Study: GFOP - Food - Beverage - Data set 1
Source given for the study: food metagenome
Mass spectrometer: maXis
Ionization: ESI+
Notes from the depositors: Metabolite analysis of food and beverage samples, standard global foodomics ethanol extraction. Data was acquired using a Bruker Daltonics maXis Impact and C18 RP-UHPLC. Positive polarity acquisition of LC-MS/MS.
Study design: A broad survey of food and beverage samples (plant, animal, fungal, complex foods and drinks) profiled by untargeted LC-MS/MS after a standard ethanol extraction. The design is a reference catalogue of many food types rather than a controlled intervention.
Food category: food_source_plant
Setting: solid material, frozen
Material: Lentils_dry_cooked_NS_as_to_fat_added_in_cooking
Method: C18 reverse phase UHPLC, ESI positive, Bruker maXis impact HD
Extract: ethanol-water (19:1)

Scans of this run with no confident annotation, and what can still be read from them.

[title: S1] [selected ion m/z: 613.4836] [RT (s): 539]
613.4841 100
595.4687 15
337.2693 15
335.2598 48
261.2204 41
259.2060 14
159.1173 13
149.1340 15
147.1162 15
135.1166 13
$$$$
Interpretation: Composition C39H65O5+; not identified further.

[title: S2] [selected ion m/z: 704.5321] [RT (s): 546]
543.4827 18
542.4802 45 "C32H64NO5+"
525.4716 34
524.4678 100 "C32H62NO4+"
506.4576 17 "C32H60NO3+"
298.2744 22 "C18H36NO2+"
280.2636 43 "C18H34NO+"
262.2535 27 "C18H32N+"
244.2286 10
184.0720 13
$$$$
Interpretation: A weak lead: HexCer 32:1;O4, C38H73NO10, [M+H]+. Confidence 0.67.

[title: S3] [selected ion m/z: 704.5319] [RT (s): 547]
543.4808 14
542.4794 36 "C32H64NO5+"
525.4703 33
524.4685 100 "C32H62NO4+"
506.4565 19 "C32H60NO3+"
298.2743 25 "C18H36NO2+"
281.2665 11
280.2646 41 "C18H34NO+"
262.2526 25 "C18H32N+"
244.2275 11 "C14H30NO2+"
$$$$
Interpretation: A weak lead: HexCer 32:1;O4, C38H73NO10, [M+H]+. Confidence 0.67.

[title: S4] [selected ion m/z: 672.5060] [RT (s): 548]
493.4423 10 "C35H57O+"
492.4419 18 "C31H58NO3+"
475.4350 9 "C28H59O5+"
474.4291 19
462.4310 8 "C30H56NO2+"
280.2625 11
263.2577 16
262.2530 100 "C18H32N+"
250.2525 12 "C17H32N+"
248.2386 17 "C17H30N+"
$$$$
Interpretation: Probably HexCer 31:2;O3, C37H69NO9, as [M+H]+. Confidence 0.81.

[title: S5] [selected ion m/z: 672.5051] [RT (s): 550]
654.4929 9 "C37H68NO8+ (loss of H2O)"
492.4402 22
476.4432 6
475.4343 8
474.4313 22 "C31H56NO2+"
280.2637 13 "C18H34NO+"
263.2558 24
262.2534 100 "C18H32N+"
250.2538 9 "C17H32N+"
248.2374 13 "C17H30N+"
$$$$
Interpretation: Probably HexCer 31:2;O3, C37H69NO9, as [M+H]+. Confidence 0.81.

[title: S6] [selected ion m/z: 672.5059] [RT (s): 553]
654.4905 5
492.4419 14 "C31H58NO3+"
475.4323 8
474.4304 22 "C31H56NO2+"
280.2629 13
263.2553 18
262.2535 100 "C18H32N+"
250.2521 10
248.2376 10 "C17H30N+"
184.0750 16
$$$$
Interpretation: Probably HexCer 31:2;O3, C37H69NO9, as [M+H]+. Confidence 0.81.

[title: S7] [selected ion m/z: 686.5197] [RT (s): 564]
668.5092 8 "C38H70NO8+ (loss of H2O)"
507.4607 7
506.4583 20 "C32H60NO3+"
489.4500 8
488.4479 26 "C32H58NO2+"
476.4480 7 "C31H58NO2+"
280.2635 14 "C18H34NO+"
263.2569 19
262.2530 100 "C18H32N+"
250.2525 9 "C17H32N+"
$$$$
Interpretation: A weak lead: HexCer 32:2;O3, C38H71NO9, [M+H]+. Confidence 0.62.

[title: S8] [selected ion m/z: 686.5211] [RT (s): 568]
668.5098 6 "C38H70NO8+ (loss of H2O)"
507.4604 6
506.4574 16 "C32H60NO3+"
489.4504 7
488.4469 21 "C32H58NO2+"
280.2640 14 "C18H34NO+"
263.2564 21
262.2533 100 "C18H32N+"
250.2533 11 "C17H32N+"
244.2280 6 "C14H30NO2+"
$$$$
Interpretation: A weak lead: HexCer 32:2;O3, C38H71NO9, [M+H]+. Confidence 0.62.

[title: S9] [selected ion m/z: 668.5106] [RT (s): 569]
668.5080 6 "C38H70NO8+ precursor"
506.4559 6 "C32H60NO3+"
490.4586 8
489.4493 8
488.4472 18 "C32H58NO2+"
280.2635 9 "C18H34NO+"
263.2558 21
262.2535 100 "C18H32N+"
250.2523 9 "C17H32N+"
244.2273 5 "C14H30NO2+"
$$$$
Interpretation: A weak lead: HexCer 32:3;O2, C38H69NO8, [M+H]+. Confidence 0.61.

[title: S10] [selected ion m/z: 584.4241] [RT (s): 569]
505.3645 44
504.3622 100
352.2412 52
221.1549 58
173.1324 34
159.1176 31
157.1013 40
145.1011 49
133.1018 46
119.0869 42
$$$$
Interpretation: Low-mass fragments fit 173.1324 C13H17+, 159.1176 C12H15+, 157.1013 C12H13+, 145.1011 C11H13+, 133.1018 C10H13+.

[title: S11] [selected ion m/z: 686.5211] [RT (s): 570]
668.5110 6 "C38H70NO8+ (loss of H2O)"
507.4614 7
506.4579 16 "C32H60NO3+"
489.4505 8
488.4470 22 "C32H58NO2+"
280.2647 14 "C18H34NO+"
263.2564 20
262.2533 100 "C18H32N+"
250.2539 12 "C17H32N+"
244.2264 6
$$$$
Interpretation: A weak lead: HexCer 32:2;O3, C38H71NO9, [M+H]+. Confidence 0.62.

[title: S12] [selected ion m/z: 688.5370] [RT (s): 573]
527.4870 11
526.4845 31 "C32H64NO4+"
510.4791 6
509.4774 38
508.4731 100 "C32H62NO3+"
490.4630 8 "C32H60NO2+"
282.2800 23 "C18H36NO+"
264.2692 12 "C18H34N+"
262.2535 20 "C18H32N+"
244.2270 13 "C14H30NO2+"
$$$$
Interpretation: A weak lead: HexCer 32:1;O3, C38H73NO9, [M+H]+. Confidence 0.54.

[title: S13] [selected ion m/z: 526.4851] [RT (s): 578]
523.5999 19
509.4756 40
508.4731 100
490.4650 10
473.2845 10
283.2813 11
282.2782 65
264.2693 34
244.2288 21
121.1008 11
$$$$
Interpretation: Composition C32H64NO4+; not identified further.

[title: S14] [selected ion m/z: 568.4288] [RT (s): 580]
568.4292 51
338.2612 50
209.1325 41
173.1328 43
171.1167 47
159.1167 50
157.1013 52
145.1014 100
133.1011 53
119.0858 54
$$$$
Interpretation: Low-mass fragments fit 173.1328 C13H17+, 171.1167 C13H15+, 159.1167 C12H15+, 157.1013 C12H13+, 145.1014 C11H13+, 133.1011 C10H13+, 119.0858 C9H11+. Candidate ion formulas, none certain: C36H59NO2P+ (100% of fragment height).

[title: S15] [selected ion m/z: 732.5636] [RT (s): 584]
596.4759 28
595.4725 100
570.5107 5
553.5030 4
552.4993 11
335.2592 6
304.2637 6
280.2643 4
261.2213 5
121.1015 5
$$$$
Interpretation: Composition C40H78NO10+; not identified further.

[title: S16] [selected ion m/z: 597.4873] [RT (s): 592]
597.4878 100 "C39H65O4+ precursor"
263.2395 13
149.1322 10 "C11H17+"
147.1155 8
135.1176 19 "C10H15+"
123.1167 10 "C9H15+"
121.1016 14 "C9H13+"
109.1019 9 "C8H13+"
107.0859 12 "C8H11+"
95.0855 15 "C7H11+"
$$$$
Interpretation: Likely formula C39H66O5 ([M+H-H2O]+, ion C39H65O4+). Class: Glycerolipids. Confidence 0.85.

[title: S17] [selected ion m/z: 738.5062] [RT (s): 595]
596.4725 5
595.4708 11 "C32H68O7P+"
337.2733 10 "C21H37O3+"
335.2608 7
308.2849 3
307.2818 17
306.2791 78 "C20H36NO+"
305.2679 25
304.2633 100 "C20H34NO+"
184.0738 3
$$$$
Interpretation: Likely formula C41H72NO8P ([M+H]+, ion C41H73NO8P+). Class: Glycerophospholipids. Confidence 0.80.
Ranked candidates for C41H72NO8P [M+H]+: CCC=CCC=CCC=CCCCCCCCC(=O)OCC(O)COP(=O)(O)OCCNC(=O)CCCCCCCC=CCC=CCCCCC (0.30) | not listed (0.70)

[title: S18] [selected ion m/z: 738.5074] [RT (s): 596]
596.4728 2
595.4751 4 "C39H63O4+"
337.2763 6
335.2608 4
307.2830 15
306.2791 71 "C20H36NO+"
305.2680 23
304.2640 100 "C20H34NO+"
184.0735 2
$$$$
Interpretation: Likely formula C41H72NO8P ([M+H]+, ion C41H73NO8P+). Class: Glycerophospholipids. Confidence 0.80.
Ranked candidates for C41H72NO8P [M+H]+: CCC=CCC=CCC=CCCCCCCCC(=O)OCC(O)COP(=O)(O)OCCNC(=O)CCCCCCCC=CCC=CCCCCC (0.30) | not listed (0.70)

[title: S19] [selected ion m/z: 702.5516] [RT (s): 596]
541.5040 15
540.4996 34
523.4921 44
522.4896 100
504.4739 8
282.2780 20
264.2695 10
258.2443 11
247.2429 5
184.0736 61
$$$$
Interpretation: Neutral losses: C6H10O5 to 540.4996, C6H12O6 to 522.4896.

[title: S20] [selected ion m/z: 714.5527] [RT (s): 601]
696.5405 8 "C40H74NO8+ (loss of H2O)"
571.4724 11 "C37H63O4+"
535.4932 8
534.4879 21 "C34H64NO3+"
517.4817 11
516.4786 27 "C34H62NO2+"
280.2632 13 "C18H34NO+"
263.2562 19
262.2531 100 "C18H32N+"
250.2536 10 "C17H32N+"
$$$$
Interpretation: A weak lead: HexCer 34:2;O3, C40H75NO9, [M+H]+. Confidence 0.53.

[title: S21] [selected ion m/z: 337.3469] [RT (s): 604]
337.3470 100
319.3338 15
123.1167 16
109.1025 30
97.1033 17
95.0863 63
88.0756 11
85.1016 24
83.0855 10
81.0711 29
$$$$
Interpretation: Composition C23H45O+; not identified further. This scan alone may not settle the call.

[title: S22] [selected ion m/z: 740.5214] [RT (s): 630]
599.4952 3
598.4919 11
597.4883 23
337.2747 7 "C21H37O3+"
308.2875 3
307.2826 24
306.2798 100 "C20H36NO+"
304.2645 2
184.0727 2
$$$$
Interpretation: Likely LNAPE 18:2/N-18:2, CCCCCC=CCC=CCCCCCCCC(=O)NCCOP(=O)(O)OCC(O)COC(=O)CCCCCCCC=CCC=CCCCCC or a close isomer (C41H74NO8P, [M+H]+). Class: Glycerophospholipids. Confidence 0.75.
Ranked candidates for C41H74NO8P [M+H]+: LNAPE 18:2/N-18:2, CCCCCC=CCC=CCCCCCCCC(=O)NCCOP(=O)(O)OCC(O)COC(=O)CCCCCCCC=CCC=CCCCCC (0.75) | not listed (0.25)

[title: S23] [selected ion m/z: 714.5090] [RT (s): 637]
711.4268 17
575.4943 6
574.4922 51
573.4877 100 "C37H65O4+"
538.5202 9 "C34H68NO3+"
337.2767 5
280.2648 5 "C18H34NO+"
263.2385 5
237.2210 5 "C16H29O+"
184.0714 21
$$$$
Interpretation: Composition C39H73NO8P+; not identified further. Class: Glycerophospholipids. This scan alone may not settle the call. Confidence 0.96.

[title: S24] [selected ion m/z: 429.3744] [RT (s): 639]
429.3728 22 "C29H49O2+ precursor"
219.1380 19 "C14H19O2+"
205.1254 15
191.1068 21 "C12H15O2+"
177.0909 20 "C11H13O2+"
166.0941 20
165.0912 100 "C10H13O2+"
163.1134 19
149.0974 12
137.0977 7
$$$$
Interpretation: Composition C29H49O2+; not identified further. This scan alone may not settle the call. Confidence 0.95.

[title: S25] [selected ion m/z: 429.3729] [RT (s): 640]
429.3739 19 "C29H49O2+ precursor"
219.1391 12 "C14H19O2+"
205.1233 16 "C13H17O2+"
191.1055 12
177.0912 13 "C11H13O2+"
167.0706 17
166.0931 10
165.0906 100 "C10H13O2+"
163.1107 12
149.0943 16
$$$$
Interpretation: Best ion formula, uncertain: C29H49O2+. Confidence 0.58.
Ranked candidates: Cc1c(C)c2c(c(C)c1O)C=CC(C)(CCCC(C)CCCC(C)CCCC(C)C)O2 as [M+H]+ (0.30) | Tocopherylquinone, CC1=C(C)C(=O)C(CCC(C)(O)CCCC(C)CCCC(C)CCCC(C)C)=C(C)C1=O as [M+H-H2O]+ (0.07) | not listed (0.63)

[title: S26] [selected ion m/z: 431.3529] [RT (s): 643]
429.3720 13
205.1226 17 "C13H17O2+"
191.1069 18 "C12H15O2+"
177.0909 22 "C11H13O2+"
167.0704 55 "C9H11O3+"
165.0911 100 "C10H13O2+"
165.0555 17 "C9H9O3+"
163.1124 14 "C11H15O+"
151.0753 24 "C9H11O2+"
149.0958 15 "C10H13O+"
$$$$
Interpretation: Best ion formula, uncertain: C28H47O3+. This scan alone may not settle the call. Confidence 0.70.
Ranked candidates for C28H46O3 [M+H]+: CC1=C(C)C2=C(CCC(C)(CCCC(C)CCCC(C)CCCC(C)C)O2)C(=O)C1=O (0.07) | CC(=CCC1=C(O)C(C)=C(C)C(=O)C1=O)CCCC(C)CCCC(C)CCCC(C)C (0.04) | Cc1c(O)cc2c(c1C)OC(C)(CCCC(C)CCCC(C)CCCC(C)C)CC2=O (0.03) | not listed (0.86)

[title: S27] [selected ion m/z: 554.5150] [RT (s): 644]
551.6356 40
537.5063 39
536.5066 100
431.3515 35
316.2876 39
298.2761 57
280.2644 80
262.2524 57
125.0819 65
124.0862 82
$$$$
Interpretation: Composition C34H68NO4+; not identified further.

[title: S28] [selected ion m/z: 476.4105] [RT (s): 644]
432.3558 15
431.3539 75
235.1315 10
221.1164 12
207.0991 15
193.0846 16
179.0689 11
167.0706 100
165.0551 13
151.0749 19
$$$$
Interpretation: Neutral losses: C2H7N to 431.3539. Candidate ion formulas, none certain: C30H54NO3+ (40% of fragment height). The first would be C30H53NO3 as [M+H]+. Under C30H54NO3+: fragments: 431.3539 C28H47O3+, 167.0706 C9H11O3+, 165.0551 C9H9O3+, 151.0749 C9H11O2+.

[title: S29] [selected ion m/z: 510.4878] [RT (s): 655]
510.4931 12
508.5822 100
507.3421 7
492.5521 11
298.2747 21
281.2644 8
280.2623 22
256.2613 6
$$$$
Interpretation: Best ion formula, uncertain: C32H64NO3+. This scan alone may not settle the call. Some main peaks are unassigned, so the spectrum may be mixed.

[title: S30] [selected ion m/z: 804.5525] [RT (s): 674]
804.5541 100 "C44H80NNaO8P+ precursor"
802.5403 27
746.4840 31
745.4802 63 "C41H71NaO8P+ (loss of C3H9N)"
622.4895 29
621.4857 70
619.4683 17 "C32H69NaO7P+"
599.5067 25
184.0733 35
146.9820 90 "C2H5NaO4P+"
$$$$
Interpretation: Likely formula C44H80NO8P ([M+Na]+, ion C44H80NNaO8P+). Class: Glycerophospholipids. Confidence 0.81.

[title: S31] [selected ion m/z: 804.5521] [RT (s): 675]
804.5507 100 "C44H80NNaO8P+ precursor"
802.5336 15
746.4807 27
745.4786 57 "C41H71NaO8P+ (loss of C3H9N)"
622.4906 24
621.4852 67
619.4713 14
599.5060 25 "C39H67O4+"
184.0737 25
146.9822 66 "C2H5NaO4P+"
$$$$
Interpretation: Likely formula C44H80NO8P ([M+Na]+, ion C44H80NNaO8P+). Class: Glycerophospholipids. Confidence 0.81.

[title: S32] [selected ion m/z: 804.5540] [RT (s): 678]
804.5522 100 "C44H80NNaO8P+ precursor"
746.4845 28
745.4796 63 "C41H71NaO8P+ (loss of C3H9N)"
622.4908 30
621.4863 66
600.5079 13
599.5071 25 "C42H65NO+•"
184.0717 18
146.9822 84 "C2H5NaO4P+"
86.0965 9 "C5H12N+"
$$$$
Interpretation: Likely formula C44H80NO8P ([M+Na]+, ion C44H80NNaO8P+). Class: Glycerophospholipids. Confidence 0.82.

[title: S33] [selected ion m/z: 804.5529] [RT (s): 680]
804.5521 100 "C44H80NNaO8P+ precursor"
747.4893 8
746.4814 32
745.4781 62 "C41H71NaO8P+ (loss of C3H9N)"
622.4909 32
621.4866 79
600.5071 11
599.5055 24 "C39H67O4+"
184.0736 10
146.9820 90 "C2H5NaO4P+"
$$$$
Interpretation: Likely formula C44H80NO8P ([M+Na]+, ion C44H80NNaO8P+). Class: Glycerophospholipids. Confidence 0.81.

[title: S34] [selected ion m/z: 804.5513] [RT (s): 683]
804.5510 100 "C44H80NNaO8P+ precursor"
746.4821 28
745.4795 58 "C41H71NaO8P+ (loss of C3H9N)"
622.4901 30
621.4869 75
600.5098 12
599.5043 33 "C39H67O4+"
184.0732 14
164.9927 9 "C2H7NaO5P+"
146.9820 99 "C2H5NaO4P+"
$$$$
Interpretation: Likely formula C44H80NO8P ([M+Na]+, ion C44H80NNaO8P+). Confidence 0.82.
